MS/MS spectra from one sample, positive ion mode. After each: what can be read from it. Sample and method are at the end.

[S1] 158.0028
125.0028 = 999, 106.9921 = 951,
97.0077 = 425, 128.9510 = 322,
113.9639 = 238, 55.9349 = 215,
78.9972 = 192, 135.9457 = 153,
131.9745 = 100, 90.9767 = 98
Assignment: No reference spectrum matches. No formula scored well. RT 186 s.

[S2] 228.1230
149.0598 = 999 = C9H9O2+ (loss of C2H9NO2), 105.0336 = 229 = C7H5O+ benzoyl,
150.0630 = 109, 211.0966 = 18,
106.0368 = 17
Assignment: [M+NH4]+ of C11H14O4, probably 2-(2-Hydroxyethoxy)ethyl benzoate, O=C(OCCOCCO)c1ccccc1. Likely class: Benzene and substituted derivatives. Confidence 0.82. RT 192 s.
Ranked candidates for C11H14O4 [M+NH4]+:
- 0.82 2-(2-Hydroxyethoxy)ethyl benzoate, O=C(OCCOCCO)c1ccccc1
- 0.18 something else

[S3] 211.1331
147.1171 = 999 = C11H15+ (loss of CH2O2 + H2O), 149.0599 = 792 = C9H9O2+ (loss of C3H10O),
126.0916 = 603, 81.0700 = 553 = C6H9+,
105.0336 = 373 = C7H5O+, 166.1227 = 368,
83.0857 = 365 = C6H11+, 119.0857 = 339 = C9H11+ (loss of C3H8O3),
107.0857 = 303 = C8H11+, 55.0548 = 294 = C4H7+
Assignment: Tentatively the lipid FA 12:2;O2 (C12H20O4, [M+H-H2O]+). Confidence 0.53. RT 186 s.

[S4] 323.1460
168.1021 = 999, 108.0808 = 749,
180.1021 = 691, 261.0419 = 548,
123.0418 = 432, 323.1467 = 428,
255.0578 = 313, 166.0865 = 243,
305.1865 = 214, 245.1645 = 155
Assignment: Ion formula probably C15H24NaO6+. Another ion of the same compound would help confirm this. Some main peaks are unassigned, so the spectrum may be mixed. RT 182 s.

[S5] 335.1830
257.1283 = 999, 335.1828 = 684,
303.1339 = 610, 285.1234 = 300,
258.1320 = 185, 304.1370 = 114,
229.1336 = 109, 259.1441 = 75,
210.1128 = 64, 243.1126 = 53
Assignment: Ion formula C17H28NaO5+; adduct and structure open. Another ion of the same compound would help confirm this. Some main peaks are unassigned, so the spectrum may be mixed. RT 194 s.

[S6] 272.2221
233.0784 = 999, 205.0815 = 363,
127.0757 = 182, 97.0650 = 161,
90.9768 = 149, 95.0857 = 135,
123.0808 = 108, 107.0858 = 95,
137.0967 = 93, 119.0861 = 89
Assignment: Ion formula probably C15H30NO3+. Some main peaks are unassigned, so the spectrum may be mixed. RT 195 s.

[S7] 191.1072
128.0194 = 999, 133.1014 = 802 = C10H13+ (loss of C2H2O2),
191.1071 = 566 = C12H15O2+ precursor, 145.1013 = 489 = C11H13+ (loss of CH2O2),
163.1118 = 425 = C11H15O+ (loss of CO), 119.0856 = 260 = C9H11+ (loss of C3H4O2),
167.9776 = 257, 131.0857 = 250 = C10H11+ (loss of C2H4O2),
173.1323 = 245, 135.1171 = 196 = C10H15+ (loss of C2O2)
Assignment: Ion formula C12H15O2+; adduct and structure open. Confidence 1.00. RT 194 s.

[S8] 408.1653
355.1176 = 999 = C20H19O6+ (loss of 2 H2O + NH3), 313.1070 = 481 = C18H17O5+ (loss of C2H9NO3),
356.1208 = 287, 373.1288 = 208 = C20H21O7+ (loss of H2O + NH3),
167.0704 = 199 = C9H11O3+, 314.1104 = 106,
271.0965 = 87 = C16H15O4+, 281.0811 = 65 = C17H13O4+,
205.0813 = 57, 374.1310 = 57
Assignment: [M+NH4]+ of C20H22O8; best candidate, uncertain: COc1cc(CCC(=O)O)cc(-c2cc(CCC(=O)O)cc(OC)c2O)c1O. Likely class: Phenylpropanoic acids. Confidence 0.62. RT 197 s.
Ranked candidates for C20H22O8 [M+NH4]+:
- 0.62 COc1cc(CCC(=O)O)cc(-c2cc(CCC(=O)O)cc(OC)c2O)c1O
- 0.38 something else

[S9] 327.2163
59.0496 = 999 = C3H7O+, 107.0857 = 239 = C8H11+,
125.0963 = 215 = C8H13O+, 109.0649 = 181 = C7H9O+,
99.0441 = 157 = C5H7O2+, 93.0699 = 145 = C7H9+,
143.1071 = 111 = C8H15O2+, 133.1018 = 108 = C10H13+,
163.1119 = 107 = C11H15O+, 105.0700 = 101 = C8H9+
Assignment: Likely formula C18H30O5 ([M+H]+, ion C18H31O5+). Confidence 0.84. RT 194 s.

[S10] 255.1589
149.0599 = 999, 169.0860 = 957 = C9H13O3+ (loss of C5H10O),
123.0806 = 436 = C8H11O+, 141.0913 = 307 = C8H13O2+,
105.0335 = 205 = C7H5O+, 99.0442 = 185 = C5H7O2+,
111.0442 = 176 = C6H7O2+, 209.1540 = 158 = C13H21O2+ (loss of CH2O2),
137.0964 = 130 = C9H13O+, 89.0598 = 126
Assignment: Likely formula C14H22O4 ([M+H]+, ion C14H23O4+). Confidence 0.78. RT 199 s.

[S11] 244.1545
198.1857 = 999, 169.0860 = 830 = C9H13O3+ (loss of C3H9NO),
183.1019 = 522 = C10H15O3+ (loss of C2H7NO), 109.0649 = 515 = C7H9O+,
81.0700 = 335 = C6H9+, 123.0806 = 292 = C8H11O+,
209.1537 = 286, 227.1276 = 244 = C12H19O4+ (loss of NH3),
101.0599 = 231 = C5H9O2+, 193.1232 = 225
Assignment: Ion formula C12H22NO4+; adduct and structure open. A better scan would help confirm this. Confidence 0.96. RT 182 s.

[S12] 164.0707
136.0760 = 999 = C8H10NO+ (loss of CO), 120.0809 = 290 = C8H10N+ (loss of CO2),
164.0707 = 275 = C9H10NO2+ precursor, 100.0244 = 204,
123.0806 = 160, 119.0857 = 140,
57.0704 = 140, 105.0700 = 133 = C8H9+ (loss of CHNO2),
139.9827 = 127, 91.0541 = 107 = C7H7+ (loss of C2H3NO2)
Assignment: Likely formula C9H9NO2 ([M+H]+, ion C9H10NO2+). Confidence 0.79. RT 188 s.

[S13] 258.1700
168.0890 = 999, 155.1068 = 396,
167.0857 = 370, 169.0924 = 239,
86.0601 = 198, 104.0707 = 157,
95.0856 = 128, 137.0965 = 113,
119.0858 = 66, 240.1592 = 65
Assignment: Ion formula C13H24NO4+; adduct and structure open. A better scan would help confirm this. Some main peaks are unassigned, so the spectrum may be mixed. RT 201 s.

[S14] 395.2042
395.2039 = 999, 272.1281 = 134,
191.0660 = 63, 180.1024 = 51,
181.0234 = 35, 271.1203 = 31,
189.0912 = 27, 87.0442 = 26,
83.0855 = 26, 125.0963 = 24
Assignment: Ion formula C19H32NaO7+; adduct and structure open. Another ion of the same compound would help confirm this. RT 179 s.

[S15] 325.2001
251.1617 = 999, 93.0699 = 375 = C7H9+,
325.1986 = 338 = C18H29O5+ precursor, 105.0700 = 291 = C8H9+,
99.0441 = 196 = C5H7O2+, 291.1949 = 195,
123.0805 = 172 = C8H11O+, 252.1653 = 146,
95.0855 = 129 = C7H11+, 111.0806 = 126 = C7H11O+
Assignment: Ion formula probably C18H29O5+. A better scan would help confirm this. Confidence 0.62. RT 200 s.

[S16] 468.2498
344.1729 = 999 = C19H24N2O4+•, 345.1768 = 225,
468.2488 = 200 = C26H34N3O5+ precursor, 343.1652 = 182 = C19H23N2O4+,
156.0769 = 94 = C6H10N3O2+, 110.0714 = 90 = C5H8N3+,
285.1593 = 56 = C17H21N2O2+, 89.0597 = 55,
271.1440 = 46 = C16H19N2O2+, 360.0103 = 19
Assignment: Ion formula probably C26H34N3O5+. A better scan would help confirm this. Confidence 0.76. RT 191 s.

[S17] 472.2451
180.1021 = 999 = C10H14NO2+, 303.1708 = 233 = C17H23N2O3+,
347.1604 = 201 = C18H23N2O5+, 181.1053 = 114,
168.1019 = 105 = C9H14NO2+, 124.0759 = 61 = C7H10NO+,
91.8887 = 60, 293.1869 = 39,
348.1639 = 37, 108.0809 = 32
Assignment: Ion formula probably C25H34N3O6+. A better scan would help confirm this. Confidence 0.58. RT 203 s.

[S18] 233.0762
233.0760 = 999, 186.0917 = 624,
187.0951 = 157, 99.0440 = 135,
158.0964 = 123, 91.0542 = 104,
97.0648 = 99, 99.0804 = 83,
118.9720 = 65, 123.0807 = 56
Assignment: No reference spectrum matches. No formula scored well. Fragments with one fitting formula: 158.0964 C11H12N+, 99.0440 C5H7O2+, 91.0542 C7H7+. Commonly read as 91.0542 (benzyl or tropylium), though other structures fit. RT 184 s.

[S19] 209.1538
149.0598 = 999, 105.0336 = 484 = C7H5O+,
99.0441 = 252 = C5H7O2+, 109.1013 = 219 = C8H13+,
99.0805 = 210 = C6H11O+, 153.0911 = 193 = C9H13O2+ (loss of C4H8),
133.1014 = 144 = C10H13+ (loss of C3H8O2), 93.0699 = 127 = C7H9+,
109.0649 = 113 = C7H9O+, 191.1069 = 105
Assignment: Likely formula C13H20O2 ([M+H]+, ion C13H21O2+). Confidence 0.88. RT 199 s.

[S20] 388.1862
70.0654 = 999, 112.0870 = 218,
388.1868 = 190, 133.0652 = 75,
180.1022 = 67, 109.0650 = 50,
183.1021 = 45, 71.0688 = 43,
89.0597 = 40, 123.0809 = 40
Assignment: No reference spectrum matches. Ranked ion formulas (unconfirmed): C20H26N3O5+ 0.16. Fragments with one fitting formula: 112.0870 C5H10N3+, 109.0650 C7H9O+, 70.0654 C4H8N+. Commonly read as 70.0654 (proline immonium), though other structures fit. RT 183 s.

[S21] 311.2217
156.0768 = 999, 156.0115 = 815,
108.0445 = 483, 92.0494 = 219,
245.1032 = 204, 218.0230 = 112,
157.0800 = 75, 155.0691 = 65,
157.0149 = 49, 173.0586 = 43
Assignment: Ion formula C18H31O4+; adduct and structure open. A better scan would help confirm this. RT 200 s.

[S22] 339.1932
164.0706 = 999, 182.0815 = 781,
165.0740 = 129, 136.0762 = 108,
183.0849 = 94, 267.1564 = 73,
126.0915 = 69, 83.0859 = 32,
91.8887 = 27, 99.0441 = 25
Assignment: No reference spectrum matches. No formula scored well. Fragments with one fitting formula: 136.0762 C8H10NO+, 126.0915 C7H12NO+. RT 185 s.

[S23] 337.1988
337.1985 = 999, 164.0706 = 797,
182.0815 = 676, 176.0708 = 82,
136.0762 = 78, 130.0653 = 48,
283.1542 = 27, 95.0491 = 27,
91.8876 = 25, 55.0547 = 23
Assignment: Ion formula probably C17H30NaO5+. Another ion of the same compound would help confirm this. Some main peaks are unassigned, so the spectrum may be mixed. RT 188 s.

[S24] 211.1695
109.1013 = 999 = C8H13+, 135.1170 = 904 = C10H15+ (loss of C3H8O2),
149.0599 = 519, 95.0855 = 472 = C7H11+,
133.1015 = 389 = C10H13+ (loss of C3H10O2), 119.0857 = 358,
107.0857 = 303 = C8H11+, 81.0700 = 291 = C6H9+,
137.0964 = 291 = C9H13O+ (loss of C4H10O), 109.0650 = 284 = C7H9O+
Assignment: Likely formula C13H22O2 ([M+H]+, ion C13H23O2+). Confidence 0.80. RT 180 s.

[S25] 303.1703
180.1021 = 999 = C10H14NO2+, 124.0759 = 180 = C7H10NO+,
132.0294 = 112, 257.1284 = 109 = C15H17N2O2+ (loss of C2H6O),
181.1053 = 98, 188.0918 = 71,
90.9766 = 62, 142.0865 = 55 = C7H12NO2+,
303.1704 = 37 = C17H23N2O3+ precursor, 256.1903 = 36
Assignment: Ion formula C17H23N2O3+; adduct and structure open. A better scan would help confirm this. Confidence 0.97. RT 193 s.

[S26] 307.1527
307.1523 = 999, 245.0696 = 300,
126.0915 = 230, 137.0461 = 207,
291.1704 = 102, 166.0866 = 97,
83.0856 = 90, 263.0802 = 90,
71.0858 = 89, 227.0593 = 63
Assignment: Ion formula probably C15H24NaO5+. RT 182 s.

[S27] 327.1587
137.0601 = 999 = C8H9O2+, 163.0754 = 698 = C10H11O2+,
59.0496 = 499 = C3H7O+, 133.0651 = 437 = C9H9O+,
99.0440 = 238 = C5H7O2+, 125.0965 = 237 = C8H13O+,
123.0807 = 200 = C8H11O+, 131.0495 = 165 = C9H7O+,
135.0807 = 162 = C9H11O+, 151.0756 = 143 = C9H11O2+
Assignment: Ion formula C20H23O4+; adduct and structure open. A better scan would help confirm this. Confidence 0.96. RT 189 s.

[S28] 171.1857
100.1121 = 999 = C6H14N+ (loss of C4H9N), 148.9772 = 165,
142.1467 = 159, 150.0144 = 145,
111.0806 = 140, 89.0710 = 135,
130.9668 = 126, 109.1013 = 93,
88.9526 = 81, 125.0964 = 79
Assignment: Likely formula C10H22N2 ([M+H]+, ion C10H23N2+). Confidence 0.85. RT 190 s.
Ranked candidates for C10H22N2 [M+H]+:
- 0.16 N,N,N',N'-tetraethylethene-1,2-diamine, CCN(C=CN(CC)CC)CC
- 0.84 something else

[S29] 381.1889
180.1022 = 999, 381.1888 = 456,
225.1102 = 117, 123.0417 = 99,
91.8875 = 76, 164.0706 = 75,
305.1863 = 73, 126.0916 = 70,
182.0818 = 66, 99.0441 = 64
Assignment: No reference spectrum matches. No formula scored well. Fragments with one fitting formula: 126.0916 C7H12NO+, 99.0441 C5H7O2+. RT 183 s.

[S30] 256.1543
149.0599 = 999, 74.0966 = 362,
95.0857 = 256 = C7H11+, 239.1284 = 246 = C13H19O4+ (loss of NH3),
183.1022 = 246 = C10H15O3+ (loss of C3H7NO), 101.0600 = 204 = C5H9O2+,
105.0338 = 200 = C7H5O+, 221.1177 = 184 = C13H17O3+ (loss of H2O + NH3),
123.0808 = 184 = C8H11O+, 150.0632 = 165
Assignment: Ion formula C13H22NO4+; adduct and structure open. Confidence 0.95. RT 190 s.

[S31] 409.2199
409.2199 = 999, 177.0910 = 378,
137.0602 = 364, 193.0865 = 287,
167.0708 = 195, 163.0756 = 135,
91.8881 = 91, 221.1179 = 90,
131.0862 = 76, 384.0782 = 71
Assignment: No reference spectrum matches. Ranked ion formulas (unconfirmed): C20H34NaO7+ 0.27. Fragments with one fitting formula: 167.0708 C9H11O3+, 137.0602 C8H9O2+, 131.0862 C10H11+. RT 184 s.

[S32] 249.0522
145.1014 = 999, 159.0809 = 891 = C11H11O+ (loss of H3KO3),
187.0755 = 884, 161.0958 = 787,
231.1381 = 680, 189.0911 = 648,
95.0856 = 644 = C7H11+, 93.0700 = 626 = C7H9+,
131.0857 = 585 = C10H11+, 81.0700 = 564 = C6H9+
Assignment: Ion formula probably C11H14KO4+. Confidence 0.59. RT 193 s.

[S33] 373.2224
135.1171 = 999 = C10H15+, 109.1014 = 647 = C8H13+,
175.1485 = 565 = C13H19+, 193.1592 = 538 = C13H21O+,
211.1694 = 428 = C13H23O2+, 119.0858 = 370 = C9H11+,
133.1015 = 207 = C10H13+, 95.0854 = 162 = C7H11+,
137.0963 = 157 = C9H13O+, 136.1204 = 139
Assignment: Likely formula C19H32O7 ([M+H]+, ion C19H33O7+). Likely class: Fatty Acyls. Confidence 0.98. RT 180 s.
Ranked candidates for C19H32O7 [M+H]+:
- 0.12 CC1=CC(=O)CC(C)(C)C1CCC(C)OC1OC(CO)C(O)C(O)C1O
- 0.88 something else

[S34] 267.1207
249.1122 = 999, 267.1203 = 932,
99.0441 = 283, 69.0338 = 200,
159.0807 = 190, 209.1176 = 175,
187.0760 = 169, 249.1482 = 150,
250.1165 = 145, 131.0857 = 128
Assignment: Ion formula probably C12H20NaO5+. RT 188 s.

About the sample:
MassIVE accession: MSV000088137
